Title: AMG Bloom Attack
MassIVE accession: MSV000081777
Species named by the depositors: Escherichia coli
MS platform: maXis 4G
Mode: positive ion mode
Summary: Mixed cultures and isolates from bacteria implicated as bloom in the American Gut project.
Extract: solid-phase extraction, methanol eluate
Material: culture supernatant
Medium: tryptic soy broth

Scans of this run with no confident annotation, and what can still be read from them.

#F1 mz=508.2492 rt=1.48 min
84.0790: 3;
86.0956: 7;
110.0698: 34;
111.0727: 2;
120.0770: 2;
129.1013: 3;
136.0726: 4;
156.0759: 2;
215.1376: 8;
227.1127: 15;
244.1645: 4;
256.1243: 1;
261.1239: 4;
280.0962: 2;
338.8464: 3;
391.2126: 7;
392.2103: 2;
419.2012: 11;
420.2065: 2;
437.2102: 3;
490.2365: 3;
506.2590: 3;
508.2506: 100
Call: Ion formula probably C22H34N7O7+.
Peak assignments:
- 508.2506 C22H34N7O7+ (precursor)
- 490.2365 C22H32N7O6+ (loss of H2O)
- 437.2102 C19H29N6O6+ (loss of C3H5NO)
- 419.2012 C19H27N6O5+ (loss of C3H7NO2)
- 392.2103 C15H30N5O7+
- 391.2126 C16H31N4O7+
- 256.1243 C6H18N5O6+
- 244.1645 C11H22N3O3+
- 215.1376 C10H19N2O3+
- 156.0759 C6H10N3O2+
- 129.1013 C6H13N2O+
- 110.0698 C5H8N3+
- 86.0956 C5H12N+
- 84.0790 C5H10N+

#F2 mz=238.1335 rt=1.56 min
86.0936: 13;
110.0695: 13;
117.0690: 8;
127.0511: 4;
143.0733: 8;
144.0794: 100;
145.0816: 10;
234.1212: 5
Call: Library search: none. Formula candidates: C15H16N3+ 0.49.

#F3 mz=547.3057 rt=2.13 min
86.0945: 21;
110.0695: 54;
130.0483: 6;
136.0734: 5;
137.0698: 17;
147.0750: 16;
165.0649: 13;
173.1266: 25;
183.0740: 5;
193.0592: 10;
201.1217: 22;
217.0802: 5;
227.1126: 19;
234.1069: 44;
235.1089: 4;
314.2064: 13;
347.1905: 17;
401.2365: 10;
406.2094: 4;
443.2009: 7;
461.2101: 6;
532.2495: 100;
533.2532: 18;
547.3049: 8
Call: Ion C23H43N6O9+, likely [M+H]+ of C23H42N6O9; structure open.
Peak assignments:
- 547.3049 C23H43N6O9+ (precursor)
- 443.2009 C20H31N2O9+
- 401.2365 C18H33N4O6+
- 347.1905 C14H27N4O6+
- 234.1069 C8H16N3O5+
- 201.1217 C9H17N2O3+
- 193.0592 C9H9N2O3+
- 183.0740 C8H11N2O3+
- 173.1266 C8H17N2O2+
- 165.0649 C8H9N2O2+
- 147.0750 C5H11N2O3+
- 137.0698 C7H9N2O+
- 130.0483 C5H8NO3+
- 110.0695 C5H8N3+
- 86.0945 C5H12N+

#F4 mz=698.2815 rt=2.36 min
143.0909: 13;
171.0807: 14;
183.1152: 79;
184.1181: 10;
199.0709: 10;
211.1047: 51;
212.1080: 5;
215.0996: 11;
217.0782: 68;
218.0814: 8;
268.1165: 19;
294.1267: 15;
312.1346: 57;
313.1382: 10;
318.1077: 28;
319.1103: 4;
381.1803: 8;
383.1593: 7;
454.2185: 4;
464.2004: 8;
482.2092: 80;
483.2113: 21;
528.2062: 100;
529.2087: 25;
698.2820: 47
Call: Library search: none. No confident formula.

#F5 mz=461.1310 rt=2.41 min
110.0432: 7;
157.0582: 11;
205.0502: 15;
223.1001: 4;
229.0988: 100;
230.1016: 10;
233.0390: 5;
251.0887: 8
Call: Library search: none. Formula candidates: C21H25N4O4S2+ 0.16.

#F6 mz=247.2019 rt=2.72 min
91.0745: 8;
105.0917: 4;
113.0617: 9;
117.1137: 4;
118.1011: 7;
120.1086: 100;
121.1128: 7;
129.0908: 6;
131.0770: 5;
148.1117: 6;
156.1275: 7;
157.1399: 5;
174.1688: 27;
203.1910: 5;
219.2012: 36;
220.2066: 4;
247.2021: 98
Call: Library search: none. No confident formula. Fragments with one fitting formula: 91.0745 C4H11O2+.

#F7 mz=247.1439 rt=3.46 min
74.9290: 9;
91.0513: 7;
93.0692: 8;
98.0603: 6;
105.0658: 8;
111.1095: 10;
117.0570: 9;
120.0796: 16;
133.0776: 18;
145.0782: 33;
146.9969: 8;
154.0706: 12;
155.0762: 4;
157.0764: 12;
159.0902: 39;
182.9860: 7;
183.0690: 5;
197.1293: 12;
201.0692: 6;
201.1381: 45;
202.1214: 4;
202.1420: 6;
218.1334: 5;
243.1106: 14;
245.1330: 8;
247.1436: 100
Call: Ion formula probably C14H19N2O2+.

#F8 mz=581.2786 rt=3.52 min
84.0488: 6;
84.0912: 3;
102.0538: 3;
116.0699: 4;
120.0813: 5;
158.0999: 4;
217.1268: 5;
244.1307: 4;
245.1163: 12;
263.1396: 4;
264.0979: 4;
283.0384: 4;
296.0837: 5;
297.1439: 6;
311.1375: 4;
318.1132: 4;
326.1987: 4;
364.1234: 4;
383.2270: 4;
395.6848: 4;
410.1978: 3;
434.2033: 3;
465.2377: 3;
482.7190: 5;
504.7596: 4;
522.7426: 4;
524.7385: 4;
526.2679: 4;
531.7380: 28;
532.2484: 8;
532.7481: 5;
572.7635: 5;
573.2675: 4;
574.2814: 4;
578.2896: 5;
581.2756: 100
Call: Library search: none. No confident formula. Fragments with one fitting formula: 116.0699 C5H10NO2+, 102.0538 C4H8NO2+.

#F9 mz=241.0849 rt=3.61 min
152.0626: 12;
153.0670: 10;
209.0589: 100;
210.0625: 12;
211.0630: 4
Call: Ion C15H13O3+, likely [M+H]+ of C15H12O3; structure open. A better scan would help confirm this.
Structure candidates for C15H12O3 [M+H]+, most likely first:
- 0.17 Methyl 2-benzoylbenzoate, COC(=O)c1ccccc1C(=O)c1ccccc1
- 0.03 methyl 2-(4-formylphenyl)benzoate, COC(=O)c1ccccc1-c1ccc(C=O)cc1
- 0.03 methyl 2-(2-formylphenyl)benzoate, COC(=O)c1ccccc1-c1ccccc1C=O
- 0.77 none of these
Peak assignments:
- 209.0589 C14H9O2+ (loss of CH4O)
- 153.0670 C12H9+ (loss of C3H4O3)

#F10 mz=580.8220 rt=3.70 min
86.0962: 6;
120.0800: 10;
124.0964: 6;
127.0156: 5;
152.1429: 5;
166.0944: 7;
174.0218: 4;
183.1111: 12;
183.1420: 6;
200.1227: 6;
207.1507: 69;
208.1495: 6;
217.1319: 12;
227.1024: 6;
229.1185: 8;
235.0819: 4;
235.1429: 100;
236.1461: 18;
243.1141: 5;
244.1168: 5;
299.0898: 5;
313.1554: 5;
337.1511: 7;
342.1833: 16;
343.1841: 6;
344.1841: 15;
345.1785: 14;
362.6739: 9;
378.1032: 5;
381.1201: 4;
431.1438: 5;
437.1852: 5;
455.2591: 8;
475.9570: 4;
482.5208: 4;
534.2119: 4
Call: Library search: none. No confident formula. Fragments with one fitting formula: 152.1429 C10H18N+, 120.0800 C8H10N+, 86.0962 C5H12N+.

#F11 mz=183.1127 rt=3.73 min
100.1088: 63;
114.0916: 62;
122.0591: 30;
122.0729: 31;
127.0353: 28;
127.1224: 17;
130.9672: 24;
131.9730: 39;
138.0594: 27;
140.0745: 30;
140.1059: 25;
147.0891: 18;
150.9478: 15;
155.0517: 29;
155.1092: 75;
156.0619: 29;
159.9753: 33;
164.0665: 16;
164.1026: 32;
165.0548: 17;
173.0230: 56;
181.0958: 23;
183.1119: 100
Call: Ion formula probably C9H15N2O2+. A better scan would help confirm this.

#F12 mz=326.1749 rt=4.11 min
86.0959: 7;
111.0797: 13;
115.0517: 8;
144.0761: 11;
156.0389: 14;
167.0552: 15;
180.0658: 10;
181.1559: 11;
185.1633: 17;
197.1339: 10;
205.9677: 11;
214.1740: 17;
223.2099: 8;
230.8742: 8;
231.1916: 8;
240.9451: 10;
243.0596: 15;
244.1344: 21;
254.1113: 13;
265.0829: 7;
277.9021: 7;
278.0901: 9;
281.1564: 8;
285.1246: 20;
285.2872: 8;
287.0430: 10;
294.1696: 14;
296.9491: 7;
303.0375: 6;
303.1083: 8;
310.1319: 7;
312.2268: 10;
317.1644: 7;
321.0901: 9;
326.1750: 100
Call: Ion formula C15H29NNaO3S+; adduct and structure open. Another ion of the same compound would help confirm this.

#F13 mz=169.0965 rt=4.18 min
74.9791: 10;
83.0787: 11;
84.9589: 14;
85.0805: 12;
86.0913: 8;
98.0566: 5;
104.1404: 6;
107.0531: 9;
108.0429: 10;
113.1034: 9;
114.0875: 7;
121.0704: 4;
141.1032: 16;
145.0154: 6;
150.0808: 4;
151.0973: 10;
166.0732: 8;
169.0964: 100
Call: Ion formula probably C8H13N2O2+. A better scan would help confirm this.

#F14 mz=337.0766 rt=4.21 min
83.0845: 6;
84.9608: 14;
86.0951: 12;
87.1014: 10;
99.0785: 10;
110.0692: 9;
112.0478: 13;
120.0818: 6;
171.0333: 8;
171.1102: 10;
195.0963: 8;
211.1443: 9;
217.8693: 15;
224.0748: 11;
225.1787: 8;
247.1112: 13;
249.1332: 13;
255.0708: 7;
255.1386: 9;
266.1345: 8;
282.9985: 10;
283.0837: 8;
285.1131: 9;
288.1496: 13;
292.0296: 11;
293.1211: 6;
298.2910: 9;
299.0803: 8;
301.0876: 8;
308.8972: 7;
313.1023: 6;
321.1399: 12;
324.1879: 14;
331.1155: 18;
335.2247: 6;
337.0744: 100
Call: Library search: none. No confident formula. Fragments with one fitting formula: 86.0951 C5H12N+, 83.0845 C6H11+.

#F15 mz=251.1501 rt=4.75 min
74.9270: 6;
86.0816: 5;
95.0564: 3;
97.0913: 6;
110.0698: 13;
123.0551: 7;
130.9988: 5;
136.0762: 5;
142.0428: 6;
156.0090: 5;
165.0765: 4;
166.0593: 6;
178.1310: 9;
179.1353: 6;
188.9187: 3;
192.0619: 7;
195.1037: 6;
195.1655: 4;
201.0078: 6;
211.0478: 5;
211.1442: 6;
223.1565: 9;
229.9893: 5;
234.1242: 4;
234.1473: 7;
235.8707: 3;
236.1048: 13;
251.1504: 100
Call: Ion formula probably C12H19N4O2+. A better scan would help confirm this.

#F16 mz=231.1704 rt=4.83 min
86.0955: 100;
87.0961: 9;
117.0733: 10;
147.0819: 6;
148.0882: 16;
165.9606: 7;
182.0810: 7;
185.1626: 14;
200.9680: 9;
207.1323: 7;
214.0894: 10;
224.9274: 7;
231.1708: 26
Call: [M+H]+ of C11H22N2O3; a weak lead is H-Ile-Val-OH, CCC(C)C(N)C(=O)NC(C(=O)O)C(C)C or something close to it. Likely class: Carboxylic acids and derivatives. A better scan would help confirm this.
Structure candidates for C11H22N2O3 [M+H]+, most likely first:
- 0.47 H-Ile-Val-OH, CCC(C)C(N)C(=O)NC(C(=O)O)C(C)C
- 0.06 Leucylvaline, CC(C)CC(N)C(=O)NC(C(=O)O)C(C)C
- 0.47 none of these
Peak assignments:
- 231.1708 C11H23N2O3+ (precursor)
- 185.1626 C10H21N2O+ (loss of CH2O2)
- 86.0955 C5H12N+
